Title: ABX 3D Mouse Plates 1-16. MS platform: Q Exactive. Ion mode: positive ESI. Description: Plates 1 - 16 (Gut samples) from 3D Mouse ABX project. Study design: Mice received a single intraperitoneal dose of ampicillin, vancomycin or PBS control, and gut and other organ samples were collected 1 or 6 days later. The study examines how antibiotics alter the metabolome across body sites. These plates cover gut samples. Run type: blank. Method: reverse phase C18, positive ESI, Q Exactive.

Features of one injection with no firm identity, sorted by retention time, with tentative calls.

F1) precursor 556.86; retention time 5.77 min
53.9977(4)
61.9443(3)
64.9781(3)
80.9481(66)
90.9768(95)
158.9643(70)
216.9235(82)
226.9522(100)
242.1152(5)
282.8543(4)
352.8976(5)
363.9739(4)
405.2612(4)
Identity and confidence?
Reads as inorganic or metal-containing ion. Estimated probability 0.80.

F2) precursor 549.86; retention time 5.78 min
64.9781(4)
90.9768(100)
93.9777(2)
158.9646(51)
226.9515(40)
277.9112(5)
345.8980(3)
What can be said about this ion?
Reads as inorganic or metal-containing ion. Estimated probability 0.80.

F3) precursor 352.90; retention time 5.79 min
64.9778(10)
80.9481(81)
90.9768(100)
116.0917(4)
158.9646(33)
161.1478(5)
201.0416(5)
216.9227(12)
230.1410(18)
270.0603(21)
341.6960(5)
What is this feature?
Reads as inorganic or metal-containing ion. Estimated probability 0.80.

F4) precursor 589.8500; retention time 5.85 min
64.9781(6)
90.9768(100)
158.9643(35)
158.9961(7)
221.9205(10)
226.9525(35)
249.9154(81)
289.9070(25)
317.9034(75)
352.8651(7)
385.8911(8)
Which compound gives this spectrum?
Reads as inorganic or metal-containing ion. Estimated probability 0.80.

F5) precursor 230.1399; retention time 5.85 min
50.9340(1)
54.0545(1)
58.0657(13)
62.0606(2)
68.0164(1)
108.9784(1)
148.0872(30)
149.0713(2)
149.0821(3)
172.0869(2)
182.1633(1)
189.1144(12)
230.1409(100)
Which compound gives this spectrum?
Formula: undetermined. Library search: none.

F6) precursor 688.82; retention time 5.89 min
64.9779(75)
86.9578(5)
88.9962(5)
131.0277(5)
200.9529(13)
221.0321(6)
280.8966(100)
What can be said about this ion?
Reads as inorganic or metal-containing ion. Estimated probability 0.65.

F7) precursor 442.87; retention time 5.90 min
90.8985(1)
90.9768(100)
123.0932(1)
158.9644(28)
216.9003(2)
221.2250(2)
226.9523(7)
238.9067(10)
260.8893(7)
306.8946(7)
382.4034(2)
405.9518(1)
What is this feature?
Reads as inorganic or metal-containing ion. Estimated probability 0.80.

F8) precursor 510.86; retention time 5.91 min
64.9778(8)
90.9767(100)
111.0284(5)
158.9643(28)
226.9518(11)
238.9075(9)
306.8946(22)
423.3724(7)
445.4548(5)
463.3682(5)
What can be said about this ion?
Reads as inorganic or metal-containing ion. Estimated probability 0.80.

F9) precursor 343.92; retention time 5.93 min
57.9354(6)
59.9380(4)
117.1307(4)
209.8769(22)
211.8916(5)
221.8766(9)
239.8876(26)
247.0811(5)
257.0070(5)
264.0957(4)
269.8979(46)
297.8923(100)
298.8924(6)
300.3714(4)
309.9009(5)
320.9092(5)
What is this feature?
Reads as inorganic or metal-containing ion. Estimated probability 0.80.

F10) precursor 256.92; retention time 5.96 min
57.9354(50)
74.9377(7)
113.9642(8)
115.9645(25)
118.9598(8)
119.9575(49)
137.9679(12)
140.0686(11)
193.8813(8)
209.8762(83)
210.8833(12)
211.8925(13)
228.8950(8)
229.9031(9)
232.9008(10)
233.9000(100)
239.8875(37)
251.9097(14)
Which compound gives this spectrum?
Reads as inorganic or metal-containing ion. Estimated probability 0.80.

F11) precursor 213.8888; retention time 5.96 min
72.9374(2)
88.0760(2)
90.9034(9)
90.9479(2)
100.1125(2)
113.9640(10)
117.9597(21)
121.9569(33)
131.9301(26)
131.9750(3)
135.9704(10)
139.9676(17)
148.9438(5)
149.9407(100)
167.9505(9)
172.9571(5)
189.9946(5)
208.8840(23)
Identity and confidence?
Reads as inorganic or metal-containing ion. Estimated probability 0.80.

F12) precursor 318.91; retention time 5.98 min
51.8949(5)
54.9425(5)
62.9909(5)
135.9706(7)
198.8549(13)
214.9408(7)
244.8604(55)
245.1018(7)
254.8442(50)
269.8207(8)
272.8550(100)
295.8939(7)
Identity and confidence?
Reads as inorganic or metal-containing ion. Estimated probability 0.80.

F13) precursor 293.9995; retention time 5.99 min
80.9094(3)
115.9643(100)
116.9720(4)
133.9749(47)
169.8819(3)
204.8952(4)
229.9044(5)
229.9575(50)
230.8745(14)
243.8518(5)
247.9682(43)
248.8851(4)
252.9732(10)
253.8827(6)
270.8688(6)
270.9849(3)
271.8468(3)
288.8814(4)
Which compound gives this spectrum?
Reads as inorganic or metal-containing ion. Estimated probability 0.80.

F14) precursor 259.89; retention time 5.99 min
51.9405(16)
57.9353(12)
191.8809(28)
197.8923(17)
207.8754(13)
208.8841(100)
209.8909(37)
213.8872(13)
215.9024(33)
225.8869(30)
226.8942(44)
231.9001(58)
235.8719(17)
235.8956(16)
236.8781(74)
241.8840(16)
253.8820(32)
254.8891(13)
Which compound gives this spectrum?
Reads as inorganic or metal-containing ion. Estimated probability 0.80.

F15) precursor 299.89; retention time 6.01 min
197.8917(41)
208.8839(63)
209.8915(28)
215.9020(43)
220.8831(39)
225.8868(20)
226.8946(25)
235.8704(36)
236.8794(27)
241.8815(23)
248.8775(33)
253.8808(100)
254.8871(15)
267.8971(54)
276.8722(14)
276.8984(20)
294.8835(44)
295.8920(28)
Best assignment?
Reads as inorganic or metal-containing ion. Estimated probability 0.80.

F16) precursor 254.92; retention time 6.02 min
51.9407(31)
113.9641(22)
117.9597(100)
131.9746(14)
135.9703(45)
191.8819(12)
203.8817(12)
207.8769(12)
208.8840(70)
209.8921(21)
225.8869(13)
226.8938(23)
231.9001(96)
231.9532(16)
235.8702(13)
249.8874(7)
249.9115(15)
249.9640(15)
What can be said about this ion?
Reads as inorganic or metal-containing ion. Estimated probability 0.80.

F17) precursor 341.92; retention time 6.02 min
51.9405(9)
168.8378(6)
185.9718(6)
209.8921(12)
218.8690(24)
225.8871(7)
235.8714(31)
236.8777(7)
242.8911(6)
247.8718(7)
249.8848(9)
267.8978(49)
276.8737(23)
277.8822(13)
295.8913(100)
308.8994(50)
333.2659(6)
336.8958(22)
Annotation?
Reads as inorganic or metal-containing ion. Estimated probability 0.80.

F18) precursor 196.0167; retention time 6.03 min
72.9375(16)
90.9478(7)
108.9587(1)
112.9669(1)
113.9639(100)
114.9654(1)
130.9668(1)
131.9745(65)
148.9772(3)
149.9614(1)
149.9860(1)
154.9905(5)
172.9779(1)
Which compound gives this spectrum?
Reads as inorganic or metal-containing ion. Estimated probability 0.80.

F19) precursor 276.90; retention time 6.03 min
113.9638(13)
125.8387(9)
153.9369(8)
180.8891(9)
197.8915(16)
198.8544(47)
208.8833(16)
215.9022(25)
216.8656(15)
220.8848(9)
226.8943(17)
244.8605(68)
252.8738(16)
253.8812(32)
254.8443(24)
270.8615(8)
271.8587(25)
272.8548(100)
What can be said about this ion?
Reads as inorganic or metal-containing ion. Estimated probability 0.80.

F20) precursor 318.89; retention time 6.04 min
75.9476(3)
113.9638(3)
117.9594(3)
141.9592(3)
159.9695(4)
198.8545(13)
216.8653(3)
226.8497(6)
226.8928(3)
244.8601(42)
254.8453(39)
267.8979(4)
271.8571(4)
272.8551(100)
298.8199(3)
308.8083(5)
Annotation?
Reads as inorganic or metal-containing ion. Estimated probability 0.80.

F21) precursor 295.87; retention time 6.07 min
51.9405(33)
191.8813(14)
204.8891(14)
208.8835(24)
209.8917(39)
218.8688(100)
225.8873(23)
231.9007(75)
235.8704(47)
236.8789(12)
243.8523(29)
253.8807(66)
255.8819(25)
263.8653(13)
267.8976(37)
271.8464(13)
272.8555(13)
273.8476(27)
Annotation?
Reads as inorganic or metal-containing ion. Estimated probability 0.80.

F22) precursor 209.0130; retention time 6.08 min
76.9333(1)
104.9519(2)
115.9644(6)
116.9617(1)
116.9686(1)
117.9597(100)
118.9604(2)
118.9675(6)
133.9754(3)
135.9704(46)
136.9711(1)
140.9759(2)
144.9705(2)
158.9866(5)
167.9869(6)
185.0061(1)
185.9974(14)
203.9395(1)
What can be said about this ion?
Reads as inorganic or metal-containing ion. Estimated probability 0.80.

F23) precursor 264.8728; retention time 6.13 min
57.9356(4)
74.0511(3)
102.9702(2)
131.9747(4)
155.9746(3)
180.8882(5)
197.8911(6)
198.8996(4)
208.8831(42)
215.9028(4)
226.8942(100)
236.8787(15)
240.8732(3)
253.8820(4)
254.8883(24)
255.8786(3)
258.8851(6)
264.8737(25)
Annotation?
Reads as inorganic or metal-containing ion. Estimated probability 0.80.

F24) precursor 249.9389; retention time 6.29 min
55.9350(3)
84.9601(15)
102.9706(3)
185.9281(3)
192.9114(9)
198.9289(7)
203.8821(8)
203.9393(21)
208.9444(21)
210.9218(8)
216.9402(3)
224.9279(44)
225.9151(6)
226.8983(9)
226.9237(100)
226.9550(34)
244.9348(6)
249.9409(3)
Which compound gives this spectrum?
Reads as inorganic or metal-containing ion. Estimated probability 0.80.

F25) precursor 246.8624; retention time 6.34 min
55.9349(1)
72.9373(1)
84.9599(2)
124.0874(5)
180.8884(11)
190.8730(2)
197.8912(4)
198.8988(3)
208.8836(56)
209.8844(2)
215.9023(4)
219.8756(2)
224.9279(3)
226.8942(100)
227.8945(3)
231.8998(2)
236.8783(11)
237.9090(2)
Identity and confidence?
Reads as inorganic or metal-containing ion. Estimated probability 0.80.
